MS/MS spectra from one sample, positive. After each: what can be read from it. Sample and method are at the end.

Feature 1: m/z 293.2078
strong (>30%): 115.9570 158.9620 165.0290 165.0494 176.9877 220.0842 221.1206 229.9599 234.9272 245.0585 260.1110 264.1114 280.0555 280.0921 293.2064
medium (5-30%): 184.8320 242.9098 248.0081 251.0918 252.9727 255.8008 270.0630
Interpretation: Ion formula C16H30NaO3+; adduct and structure open. Another ion of the same compound would help confirm this. Some main peaks are unassigned, so the spectrum may be mixed. Retention time: 322 s.

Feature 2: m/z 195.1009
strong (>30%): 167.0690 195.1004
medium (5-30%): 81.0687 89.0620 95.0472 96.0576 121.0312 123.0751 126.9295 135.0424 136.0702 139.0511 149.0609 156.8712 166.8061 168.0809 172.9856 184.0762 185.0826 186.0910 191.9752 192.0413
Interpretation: Ion C11H15O3+, likely [M+H]+ of C11H14O3; structure open. Retention time: 320 s.

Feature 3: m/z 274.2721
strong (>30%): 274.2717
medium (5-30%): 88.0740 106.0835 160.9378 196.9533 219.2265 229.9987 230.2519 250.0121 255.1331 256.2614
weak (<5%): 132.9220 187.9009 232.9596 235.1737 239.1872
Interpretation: Ion C16H36NO2+, likely [M+H]+ of C16H35NO2; structure open. Retention time: 287 s.

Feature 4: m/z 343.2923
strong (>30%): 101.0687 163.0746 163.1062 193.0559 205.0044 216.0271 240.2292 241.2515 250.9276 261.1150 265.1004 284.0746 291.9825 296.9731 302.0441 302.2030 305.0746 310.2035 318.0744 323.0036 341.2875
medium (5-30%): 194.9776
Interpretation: Tentative composition C19H39N2O3+. A better scan would help confirm this. Some main peaks are unassigned, so the spectrum may be mixed. Retention time: 288 s.

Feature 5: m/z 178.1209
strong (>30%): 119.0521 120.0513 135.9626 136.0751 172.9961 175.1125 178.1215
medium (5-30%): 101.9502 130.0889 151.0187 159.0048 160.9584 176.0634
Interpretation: Tentative composition C11H16NO+. A better scan would help confirm this. Retention time: 298 s.

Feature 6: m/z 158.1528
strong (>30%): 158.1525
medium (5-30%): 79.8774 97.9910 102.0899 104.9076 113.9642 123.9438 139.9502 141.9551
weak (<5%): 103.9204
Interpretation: Tentative composition C9H20NO+. A better scan would help confirm this. Retention time: 271 s.

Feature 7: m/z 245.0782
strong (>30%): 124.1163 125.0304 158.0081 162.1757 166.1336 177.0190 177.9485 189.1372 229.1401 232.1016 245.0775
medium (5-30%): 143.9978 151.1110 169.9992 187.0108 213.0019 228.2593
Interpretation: Ion formula C12H14NaO4+; adduct and structure open. Another ion of the same compound would help confirm this. Some main peaks are unassigned, so the spectrum may be mixed. Retention time: 289 s.

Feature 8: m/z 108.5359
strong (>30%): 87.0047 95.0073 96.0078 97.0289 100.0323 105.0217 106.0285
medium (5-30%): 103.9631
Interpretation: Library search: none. No confident formula. Retention time: 295 s.

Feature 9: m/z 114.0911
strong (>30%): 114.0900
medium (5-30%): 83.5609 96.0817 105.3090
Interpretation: Ion formula C6H12NO+; adduct and structure open. A better scan would help confirm this. Retention time: 303 s.

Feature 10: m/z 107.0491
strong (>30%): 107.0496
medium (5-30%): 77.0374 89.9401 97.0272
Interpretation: Tentative composition C7H7O+. Possibly formed in the source. Retention time: 272 s.

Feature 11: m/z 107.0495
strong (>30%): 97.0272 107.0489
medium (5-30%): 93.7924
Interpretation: Tentative composition C7H7O+. Possibly formed in the source. Retention time: 273 s.

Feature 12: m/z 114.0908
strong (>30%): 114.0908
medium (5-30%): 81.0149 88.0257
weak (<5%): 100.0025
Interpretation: Ion formula C6H12NO+; adduct and structure open. Retention time: 299 s.

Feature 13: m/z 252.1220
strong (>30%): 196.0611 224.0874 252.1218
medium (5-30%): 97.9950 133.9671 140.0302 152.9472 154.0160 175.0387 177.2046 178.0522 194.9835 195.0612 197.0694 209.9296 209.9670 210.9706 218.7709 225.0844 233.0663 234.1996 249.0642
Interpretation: Tentative composition C13H18NO4+. A better scan would help confirm this. Some main peaks are unassigned, so the spectrum may be mixed. Retention time: 295 s.

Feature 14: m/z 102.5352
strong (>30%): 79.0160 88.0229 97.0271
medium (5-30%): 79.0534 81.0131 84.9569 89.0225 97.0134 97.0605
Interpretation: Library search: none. No confident formula. Retention time: 282 s.

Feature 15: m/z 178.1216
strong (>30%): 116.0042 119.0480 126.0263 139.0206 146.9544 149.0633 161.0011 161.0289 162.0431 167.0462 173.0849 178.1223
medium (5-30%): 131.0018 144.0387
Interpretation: Ion formula C11H16NO+; adduct and structure open. A better scan would help confirm this. Some main peaks are unassigned, so the spectrum may be mixed. Retention time: 320 s.

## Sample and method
Acquired on: maXis
Run type: blank
Method: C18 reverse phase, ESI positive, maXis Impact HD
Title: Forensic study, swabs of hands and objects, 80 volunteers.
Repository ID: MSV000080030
